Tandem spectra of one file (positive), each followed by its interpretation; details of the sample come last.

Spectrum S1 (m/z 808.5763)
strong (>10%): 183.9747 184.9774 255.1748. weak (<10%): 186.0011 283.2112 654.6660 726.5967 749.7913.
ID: Best ion formula, uncertain: C46H81NO8P+. The selected precursor is its M+2 isotope peak. Eluted at 51.0 min.

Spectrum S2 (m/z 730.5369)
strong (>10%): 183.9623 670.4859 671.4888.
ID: Best ion formula, uncertain: C40H77NO8P+. This scan alone may not settle the call. Eluted at 51.1 min.

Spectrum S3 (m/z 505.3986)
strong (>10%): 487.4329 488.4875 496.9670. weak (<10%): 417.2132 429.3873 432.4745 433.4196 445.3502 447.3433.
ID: Best ion formula, uncertain: C30H53N2O4+. This scan alone may not settle the call. Some main peaks are unassigned, so the spectrum may be mixed. Eluted at 51.2 min.

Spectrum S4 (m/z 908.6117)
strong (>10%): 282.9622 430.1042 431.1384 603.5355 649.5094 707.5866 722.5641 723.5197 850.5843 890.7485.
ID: Best ion formula, uncertain: C47H89NO13P+. The selected precursor is its M+2 isotope peak. Eluted at 51.2 min.

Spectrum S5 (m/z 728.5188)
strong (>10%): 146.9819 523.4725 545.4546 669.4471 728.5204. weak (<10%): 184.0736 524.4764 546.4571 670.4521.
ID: Mass differences fit C3H9N to 669.4471. Ion C38H76NNaO8P+, likely [M+Na]+ of C38H76NO8P; structure open. Class: Glycerophospholipids. Eluted at 51.2 min.

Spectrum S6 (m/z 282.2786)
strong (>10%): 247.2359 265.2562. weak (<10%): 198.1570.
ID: The ion is C18H36NO+. Eluted at 51.2 min.

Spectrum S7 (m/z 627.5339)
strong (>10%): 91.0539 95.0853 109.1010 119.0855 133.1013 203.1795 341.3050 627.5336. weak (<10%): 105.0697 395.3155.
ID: Peaks explained: 341.3050 C21H41O3+, 203.1795 C15H23+, 119.0855 C9H11+, 95.0853 C7H11+. Best ion formula, uncertain: C41H71O4+. Eluted at 51.4 min.

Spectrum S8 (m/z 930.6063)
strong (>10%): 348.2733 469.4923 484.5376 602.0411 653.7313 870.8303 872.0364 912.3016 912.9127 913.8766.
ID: Best ion formula, uncertain: C49H89NO13P+. Some main peaks are unassigned, so the spectrum may be mixed. Eluted at 51.4 min.

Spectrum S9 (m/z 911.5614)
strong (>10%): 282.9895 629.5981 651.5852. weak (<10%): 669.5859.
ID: Likely the lipid PI 38:3 (C47H85O13P, [M+Na]+). This scan alone may not settle the call. Eluted at 51.5 min.

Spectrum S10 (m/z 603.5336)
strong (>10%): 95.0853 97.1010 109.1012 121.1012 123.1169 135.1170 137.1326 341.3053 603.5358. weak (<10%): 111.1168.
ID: Ion C39H71O4+, likely [M+H-H2O]+ of C39H72O5; structure open. Class: Glycerolipids. Eluted at 51.6 min.

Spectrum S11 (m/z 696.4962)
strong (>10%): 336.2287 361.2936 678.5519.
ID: Best ion formula, uncertain: C39H71NO7P+. Eluted at 51.7 min.

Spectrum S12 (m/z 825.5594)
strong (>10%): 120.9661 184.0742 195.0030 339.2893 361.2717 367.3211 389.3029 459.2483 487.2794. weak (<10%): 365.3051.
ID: Best ion formula, uncertain: C44H83NaO10P+. Eluted at 51.7 min.

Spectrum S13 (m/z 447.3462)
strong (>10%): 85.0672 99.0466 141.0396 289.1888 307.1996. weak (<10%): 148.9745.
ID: Best ion formula, uncertain: C28H47O4+. This scan alone may not settle the call. Some main peaks are unassigned, so the spectrum may be mixed. Eluted at 51.8 min.

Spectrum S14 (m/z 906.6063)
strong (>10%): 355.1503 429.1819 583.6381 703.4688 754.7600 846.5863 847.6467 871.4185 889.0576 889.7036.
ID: Mass differences fit C2H4O2 to 846.5863. Best ion formula, uncertain: C47H89NO13P+. Eluted at 51.9 min.

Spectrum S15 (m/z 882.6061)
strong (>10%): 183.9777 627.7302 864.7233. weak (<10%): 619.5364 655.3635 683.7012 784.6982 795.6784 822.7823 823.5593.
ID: Likely the lipid PI 36:1 (C45H85O13P, [M+NH4]+). Another ion of the same compound would help confirm this. Eluted at 52.1 min.

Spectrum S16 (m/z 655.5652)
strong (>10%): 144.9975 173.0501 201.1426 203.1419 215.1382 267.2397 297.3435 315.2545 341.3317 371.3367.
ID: Best ion formula, uncertain: C43H75O4+. This scan alone may not settle the call. Eluted at 52.3 min.

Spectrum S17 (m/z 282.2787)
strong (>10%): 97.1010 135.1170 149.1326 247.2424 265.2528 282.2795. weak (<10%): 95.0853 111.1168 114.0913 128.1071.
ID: Mass differences fit NH3 to 265.2528, H2O + NH3 to 247.2424. Fragments: 265.2528 C18H33O+, 247.2424 C18H31+, 135.1170 C10H15+, 97.1010 C7H13+. Tentatively the lipid FA 18:1 amide (C18H35NO, [M+H]+). Eluted at 52.3 min.

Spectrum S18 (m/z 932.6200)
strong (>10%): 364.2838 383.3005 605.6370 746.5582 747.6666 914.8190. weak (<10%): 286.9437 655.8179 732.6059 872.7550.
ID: Best ion formula, uncertain: C49H91NO13P+. This scan alone may not settle the call. Eluted at 52.3 min.

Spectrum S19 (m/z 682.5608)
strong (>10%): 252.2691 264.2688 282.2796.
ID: Likely the lipid HexCer 34:1;O2 (C40H77NO8, [M+H-H2O]+). Eluted at 52.3 min.

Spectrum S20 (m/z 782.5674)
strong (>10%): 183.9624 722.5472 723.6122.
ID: Mass differences fit C2H4O2 to 722.5472. The ion is C44H81NO8P+. This scan alone may not settle the call. Eluted at 52.4 min.

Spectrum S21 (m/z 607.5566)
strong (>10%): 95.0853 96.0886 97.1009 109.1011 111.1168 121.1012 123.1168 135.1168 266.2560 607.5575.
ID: Best ion formula, uncertain: C39H73O4+. Eluted at 52.4 min.

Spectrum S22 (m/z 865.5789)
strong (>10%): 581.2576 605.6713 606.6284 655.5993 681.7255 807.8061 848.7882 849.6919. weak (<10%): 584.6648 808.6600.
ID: Best ion formula, uncertain: C45H86O13P+. Another ion of the same compound would help confirm this. Eluted at 52.5 min.

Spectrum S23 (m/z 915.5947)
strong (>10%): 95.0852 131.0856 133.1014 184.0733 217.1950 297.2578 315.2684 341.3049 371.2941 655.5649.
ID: By mass alone: 133.1014 C10H13+, 131.0856 C10H11+, 95.0852 C7H11+. No confident formula. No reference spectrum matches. Eluted at 52.6 min.

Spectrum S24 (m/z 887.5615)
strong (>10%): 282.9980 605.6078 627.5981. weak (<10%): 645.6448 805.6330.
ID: Best ion formula, uncertain: C45H85NaO13P+. This scan alone may not settle the call. Eluted at 52.8 min.

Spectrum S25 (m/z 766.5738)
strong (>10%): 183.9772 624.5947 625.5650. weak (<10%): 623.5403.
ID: Likely the lipid PC 36:3 (C44H82NO8P, [M+H-H2O]+). This scan alone may not settle the call. Eluted at 52.8 min.

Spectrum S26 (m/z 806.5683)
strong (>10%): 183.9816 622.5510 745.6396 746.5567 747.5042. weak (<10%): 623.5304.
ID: The ion is C46H81NO8P+. This scan alone may not settle the call. Eluted at 52.9 min.

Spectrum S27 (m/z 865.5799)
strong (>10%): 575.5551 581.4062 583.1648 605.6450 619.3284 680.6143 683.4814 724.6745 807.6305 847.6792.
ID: Best ion formula, uncertain: C45H86O13P+. Another ion of the same compound would help confirm this. Some main peaks are unassigned, so the spectrum may be mixed. Eluted at 52.9 min.

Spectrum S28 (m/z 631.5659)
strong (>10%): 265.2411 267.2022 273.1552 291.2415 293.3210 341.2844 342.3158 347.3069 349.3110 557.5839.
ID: Best ion formula, uncertain: C41H75O4+. This scan alone may not settle the call. Eluted at 53.0 min.

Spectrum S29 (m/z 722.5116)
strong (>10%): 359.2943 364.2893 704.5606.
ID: The ion is C41H73NO7P+. Class: Glycerophospholipids. This scan alone may not settle the call. Eluted at 53.1 min.

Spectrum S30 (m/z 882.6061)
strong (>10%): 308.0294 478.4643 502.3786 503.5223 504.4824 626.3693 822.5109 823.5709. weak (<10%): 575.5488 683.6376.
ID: Best ion formula, uncertain: C45H89NO13P+. Another ion of the same compound would help confirm this. Eluted at 53.1 min.

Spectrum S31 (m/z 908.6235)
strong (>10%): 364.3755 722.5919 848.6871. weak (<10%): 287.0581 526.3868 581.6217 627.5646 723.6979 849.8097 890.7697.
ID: Best ion formula, uncertain: C47H91NO13P+. Another ion of the same compound would help confirm this. Eluted at 53.2 min.

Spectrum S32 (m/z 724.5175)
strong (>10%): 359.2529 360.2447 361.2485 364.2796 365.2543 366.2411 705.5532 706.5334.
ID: Best ion formula, uncertain: C41H73NO7P+. The selected precursor is its M+2 isotope peak. Eluted at 53.2 min.

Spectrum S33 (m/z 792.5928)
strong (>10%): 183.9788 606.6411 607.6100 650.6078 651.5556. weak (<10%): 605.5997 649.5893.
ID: Best ion formula, uncertain: C46H83NO7P+. This scan alone may not settle the call. Eluted at 53.3 min.

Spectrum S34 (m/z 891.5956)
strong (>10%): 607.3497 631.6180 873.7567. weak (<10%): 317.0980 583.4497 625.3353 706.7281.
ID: Tentatively the lipid PI 38:2 (C47H87O13P, [M+H]+). This scan alone may not settle the call. Eluted at 53.4 min.

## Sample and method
Source: Homo sapiens
Acquired on: LTQ Orbitrap Velos
Preparation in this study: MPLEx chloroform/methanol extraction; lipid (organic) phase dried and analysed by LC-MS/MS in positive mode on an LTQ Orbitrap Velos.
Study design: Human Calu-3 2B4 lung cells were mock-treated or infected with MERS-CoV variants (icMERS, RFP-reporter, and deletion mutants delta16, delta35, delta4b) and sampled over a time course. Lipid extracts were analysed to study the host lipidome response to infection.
Time: 12 hours
Method: lipidomics, positive mode
Material: Calu-3 2B4 cells
Treatment: icMERS-CoV infection
Dataset: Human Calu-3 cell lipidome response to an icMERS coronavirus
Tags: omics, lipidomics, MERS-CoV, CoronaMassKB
